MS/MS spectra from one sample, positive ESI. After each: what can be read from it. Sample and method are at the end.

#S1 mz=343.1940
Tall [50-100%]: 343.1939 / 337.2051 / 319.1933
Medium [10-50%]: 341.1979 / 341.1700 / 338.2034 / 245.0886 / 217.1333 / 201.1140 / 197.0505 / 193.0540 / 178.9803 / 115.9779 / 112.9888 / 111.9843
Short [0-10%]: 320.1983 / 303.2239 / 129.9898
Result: No confident match or formula. Eluted at 10.9 min.

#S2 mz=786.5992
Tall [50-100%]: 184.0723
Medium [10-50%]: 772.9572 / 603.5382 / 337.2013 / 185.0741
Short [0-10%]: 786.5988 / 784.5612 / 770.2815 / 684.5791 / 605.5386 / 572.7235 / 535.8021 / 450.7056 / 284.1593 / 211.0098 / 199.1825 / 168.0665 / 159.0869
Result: Best ion formula, uncertain: C44H85NO8P+. Likely class: Glycerophospholipids. Estimated probability 0.76. Eluted at 11.0 min.
Peak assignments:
  168.0665 C8H10NO3+
  184.0723 C5H15NO4P+
  284.1593 C11H27NO5P+
  337.2013 C19H29O5+
  786.5988 precursor

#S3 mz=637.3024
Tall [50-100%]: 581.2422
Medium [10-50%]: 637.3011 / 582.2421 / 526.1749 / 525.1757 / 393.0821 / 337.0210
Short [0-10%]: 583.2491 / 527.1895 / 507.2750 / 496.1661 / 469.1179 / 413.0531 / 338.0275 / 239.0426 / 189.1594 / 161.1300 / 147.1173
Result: Best ion formula, uncertain: C33H51O8P2+. Estimated probability 0.58. Eluted at 11.7 min.
Possible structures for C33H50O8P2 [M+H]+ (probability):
  CC(C)(C)c1ccc(OP2(=O)OCC3(CO2)COP(=O)(Oc2ccc(C(C)(C)C)cc2C(C)(C)C)OC3)c(C(C)(C)C)c1: 0.47
  something else: 0.53
Peak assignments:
  147.1173 C11H15+
  239.0426 C4H17O7P2+
  393.0821 C15H23O8P2+
  413.0531 C17H19O8P2+
  469.1179 C21H27O8P2+
  525.1757 C25H35O8P2+
  581.2422 C29H43O8P2+ (C4H8 lost)
  637.3011 precursor

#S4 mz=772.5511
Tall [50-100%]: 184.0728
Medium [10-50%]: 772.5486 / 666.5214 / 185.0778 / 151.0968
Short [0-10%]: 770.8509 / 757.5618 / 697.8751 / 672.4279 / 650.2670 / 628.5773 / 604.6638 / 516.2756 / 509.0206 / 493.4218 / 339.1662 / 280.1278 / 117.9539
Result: Best ion formula, uncertain: C42H79NO9P+. This scan alone may not settle the call. Estimated probability 0.74. Eluted at 12.0 min.
Peak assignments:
  151.0968 C6H15O4+
  184.0728 C5H15NO4P+
  280.1278 C11H23NO5P+
  493.4218 C31H57O4+
  666.5214 C39H73NO5P+
  772.5486 precursor

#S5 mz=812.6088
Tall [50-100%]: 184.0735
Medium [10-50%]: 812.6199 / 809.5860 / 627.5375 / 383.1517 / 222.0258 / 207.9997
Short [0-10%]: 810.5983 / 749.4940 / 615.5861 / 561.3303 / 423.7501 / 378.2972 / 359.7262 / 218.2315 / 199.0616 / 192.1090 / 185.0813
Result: A weak lead: PC 38:3, C46H86NO8P, [M+H]+. This scan alone may not settle the call. Estimated probability 0.64. Eluted at 12.4 min.
Peak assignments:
  184.0735 C5H15NO4P+
  185.0813 C9H13O4+
  207.9997 C5H7NO6P+
  378.2972 C23H40NO3+
  627.5375 C41H71O4+
  812.6199 precursor

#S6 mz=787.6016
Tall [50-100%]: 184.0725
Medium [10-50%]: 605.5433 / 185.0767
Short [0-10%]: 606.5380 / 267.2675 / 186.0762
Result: Ion formula C44H85NO8P+; adduct and structure open. Likely class: Glycerophospholipids. What was isolated is the M+1 isotope of that ion. Estimated probability 0.95. Eluted at 13.0 min.

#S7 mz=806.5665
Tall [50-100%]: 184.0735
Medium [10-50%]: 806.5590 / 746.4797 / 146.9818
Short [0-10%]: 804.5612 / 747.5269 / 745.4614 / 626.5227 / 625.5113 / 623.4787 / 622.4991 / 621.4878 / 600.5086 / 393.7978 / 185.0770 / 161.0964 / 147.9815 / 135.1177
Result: Likely formula C46H80NO8P ([M+H]+, ion C46H81NO8P+). Likely class: Glycerophospholipids. Estimated probability 0.81. Eluted at 13.1 min.
Peak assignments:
  135.1177 C10H15+
  161.0964 C11H13O+
  184.0735 C5H15NO4P+
  600.5086 C35H71NO4P+
  747.5269 C44H76O7P+ (C2H5NO lost)
  806.5590 precursor

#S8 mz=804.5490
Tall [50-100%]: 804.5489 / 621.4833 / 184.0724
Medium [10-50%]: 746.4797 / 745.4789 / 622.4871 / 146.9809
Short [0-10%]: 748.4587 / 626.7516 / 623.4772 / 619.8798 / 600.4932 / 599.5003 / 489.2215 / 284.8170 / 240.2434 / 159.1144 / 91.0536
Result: Best ion formula, uncertain: C44H80NNaO8P+. Likely class: Glycerophospholipids. Estimated probability 0.84. Eluted at 13.2 min.
Peak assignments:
  91.0536 C7H7+
  146.9809 C2H5NaO4P+
  745.4789 C41H71NaO8P+ (C3H9N lost)
  804.5489 precursor

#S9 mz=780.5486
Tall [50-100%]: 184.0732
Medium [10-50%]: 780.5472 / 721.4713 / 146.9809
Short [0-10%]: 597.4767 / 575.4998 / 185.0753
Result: Best ion formula, uncertain: C42H80NNaO8P+. Likely class: Glycerophospholipids. Estimated probability 0.62. Eluted at 13.4 min.
Peak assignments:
  146.9809 C2H5NaO4P+
  721.4713 C39H71NaO8P+ (C3H9N lost)
  780.5472 precursor

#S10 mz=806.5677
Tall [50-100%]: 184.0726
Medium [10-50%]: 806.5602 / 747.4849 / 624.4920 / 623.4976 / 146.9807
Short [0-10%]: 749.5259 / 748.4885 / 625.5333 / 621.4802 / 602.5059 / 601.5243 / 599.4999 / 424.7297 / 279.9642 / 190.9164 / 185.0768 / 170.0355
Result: Likely formula C46H80NO8P ([M+H]+, ion C46H81NO8P+). Likely class: Glycerophospholipids. Estimated probability 0.84. Eluted at 13.5 min.
Peak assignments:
  184.0726 C5H15NO4P+
  599.4999 C39H67O4+
  621.4802 C34H70O7P+
  748.4885 C42H71NO8P+ (C4H10 lost)
  806.5602 precursor

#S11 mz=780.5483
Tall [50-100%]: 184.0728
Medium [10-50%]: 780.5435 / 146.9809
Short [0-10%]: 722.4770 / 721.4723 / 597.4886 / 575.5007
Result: Best ion formula, uncertain: C42H80NNaO8P+. Likely class: Glycerophospholipids. Estimated probability 0.62. Eluted at 13.5 min.
Peak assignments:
  146.9809 C2H5NaO4P+
  721.4723 C39H71NaO8P+ (C3H9N lost)
  722.4770 C38H70NNaO8P+ (C4H10 lost)
  780.5435 precursor

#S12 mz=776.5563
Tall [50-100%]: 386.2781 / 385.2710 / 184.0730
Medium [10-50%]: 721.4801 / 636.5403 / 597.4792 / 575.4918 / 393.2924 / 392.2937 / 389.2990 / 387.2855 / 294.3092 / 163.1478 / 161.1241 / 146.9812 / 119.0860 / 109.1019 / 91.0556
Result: Best ion formula, uncertain: C45H79NO7P+. Likely class: Glycerophospholipids. Estimated probability 0.76. Eluted at 13.6 min.
Peak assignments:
  109.1019 C8H13+
  119.0860 C9H11+
  163.1478 C12H19+
  184.0730 C5H15NO4P+
  386.2781 C21H41NO3P+
  387.2855 C25H39O3+

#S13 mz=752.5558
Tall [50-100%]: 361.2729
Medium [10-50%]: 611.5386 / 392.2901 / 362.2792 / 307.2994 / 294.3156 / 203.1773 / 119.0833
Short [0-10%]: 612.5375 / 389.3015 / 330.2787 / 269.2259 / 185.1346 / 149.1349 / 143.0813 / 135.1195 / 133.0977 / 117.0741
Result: Likely formula C43H78NO7P ([M+H]+, ion C43H79NO7P+). Likely class: Glycerophospholipids. Estimated probability 0.91. Eluted at 13.7 min.
Peak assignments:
  203.1773 C15H23+
  269.2259 C20H29+
  294.3156 C20H40N+
  307.2994 C21H39O+
  330.2787 C22H36NO+
  361.2729 C23H37O3+
  389.3015 C25H41O3+
  392.2901 C20H43NO4P+
  611.5386 C41H71O3+

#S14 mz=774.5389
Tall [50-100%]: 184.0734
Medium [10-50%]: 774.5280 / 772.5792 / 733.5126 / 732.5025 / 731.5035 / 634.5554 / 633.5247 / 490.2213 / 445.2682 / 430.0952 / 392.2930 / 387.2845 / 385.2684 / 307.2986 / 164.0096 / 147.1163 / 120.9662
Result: Best ion formula, uncertain: C45H77NO7P+. This scan alone may not settle the call. Estimated probability 0.74. Eluted at 13.8 min.
Peak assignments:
  147.1163 C11H15+
  164.0096 C4H7NO4P+
  184.0734 C5H15NO4P+
  307.2986 C21H39O+
  385.2684 C18H42O6P+
  445.2682 C23H42O6P+
  633.5247 C43H69O3+
  634.5554 C43H72NO2+
  731.5035 C43H72O7P+ (C2H5N lost)
  733.5126 C43H74O7P+ (C2H3N lost)

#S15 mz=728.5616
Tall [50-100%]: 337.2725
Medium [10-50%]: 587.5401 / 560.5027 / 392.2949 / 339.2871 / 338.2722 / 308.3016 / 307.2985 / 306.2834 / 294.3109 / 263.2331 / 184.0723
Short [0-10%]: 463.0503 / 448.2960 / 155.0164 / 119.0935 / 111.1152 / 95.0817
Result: Best ion formula, uncertain: C41H79NO7P+. Likely class: Glycerophospholipids. Estimated probability 0.80. Eluted at 13.8 min.
Peak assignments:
  111.1152 C8H15+
  184.0723 C5H15NO4P+
  307.2985 C21H39O+
  337.2725 C21H37O3+
  339.2871 C21H39O3+
  392.2949 C27H38NO+
  560.5027 C36H66NO3+
  587.5401 C39H71O3+

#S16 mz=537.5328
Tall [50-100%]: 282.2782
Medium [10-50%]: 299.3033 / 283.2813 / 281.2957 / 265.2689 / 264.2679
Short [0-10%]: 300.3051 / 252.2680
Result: Best ion formula, uncertain: C34H69N2O2+. Estimated probability 0.63. Eluted at 14.0 min.
Possible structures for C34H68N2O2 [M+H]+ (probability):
  N-[2-(hexadecanoylamino)ethyl]hexadecanamide, CCCCCCCCCCCCCCCC(=O)NCCNC(=O)CCCCCCCCCCCCCCC: 0.33
  N-(2-aminoethyl)-N-hexadecanoylhexadecanamide, CCCCCCCCCCCCCCCC(=O)N(CCN)C(=O)CCCCCCCCCCCCCCC: 0.04
  something else: 0.63
Peak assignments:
  252.2680 C17H34N+
  264.2679 C18H34N+
  281.2957 C18H37N2+
  282.2782 C18H36NO+
  299.3033 C18H39N2O+

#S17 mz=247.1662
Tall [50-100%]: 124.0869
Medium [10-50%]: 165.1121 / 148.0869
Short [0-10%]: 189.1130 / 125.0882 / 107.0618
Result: Best ion formula, uncertain: C12H19N6+. Estimated probability 0.74. Eluted at 16.3 min.
Peak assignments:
  124.0869 C6H10N3+
  148.0869 C8H10N3+ (C4H9N3 lost)
  165.1121 C8H13N4+ (C4H6N2 lost)
  189.1130 C10H13N4+ (C2H6N2 lost)

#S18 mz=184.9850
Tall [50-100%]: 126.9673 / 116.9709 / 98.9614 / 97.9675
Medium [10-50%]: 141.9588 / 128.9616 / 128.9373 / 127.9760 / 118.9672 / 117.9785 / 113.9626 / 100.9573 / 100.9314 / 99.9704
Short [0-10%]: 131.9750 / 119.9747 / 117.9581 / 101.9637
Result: Reads as inorganic or metal-containing ion. Estimated probability 0.80. Eluted at 16.4 min.

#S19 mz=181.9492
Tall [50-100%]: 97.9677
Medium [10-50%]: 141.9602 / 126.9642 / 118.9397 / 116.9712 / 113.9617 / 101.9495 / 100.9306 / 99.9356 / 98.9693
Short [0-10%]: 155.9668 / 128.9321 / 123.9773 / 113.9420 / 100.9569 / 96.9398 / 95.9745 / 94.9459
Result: Reads as inorganic or metal-containing ion. Estimated probability 0.80. Eluted at 16.6 min.

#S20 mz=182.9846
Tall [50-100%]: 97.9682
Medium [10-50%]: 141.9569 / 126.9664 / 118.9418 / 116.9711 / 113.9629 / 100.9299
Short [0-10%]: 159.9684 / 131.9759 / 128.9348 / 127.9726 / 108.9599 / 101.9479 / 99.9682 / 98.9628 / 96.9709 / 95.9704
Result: Reads as inorganic or metal-containing ion. Estimated probability 0.80. Eluted at 16.9 min.

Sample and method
Source: Homo sapiens
Acquired on: maXis
Method: aqueous extract, maXis
Material: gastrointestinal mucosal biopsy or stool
Data set: Human dataset
Tags: Human, Gastrointestinal tract
Accession: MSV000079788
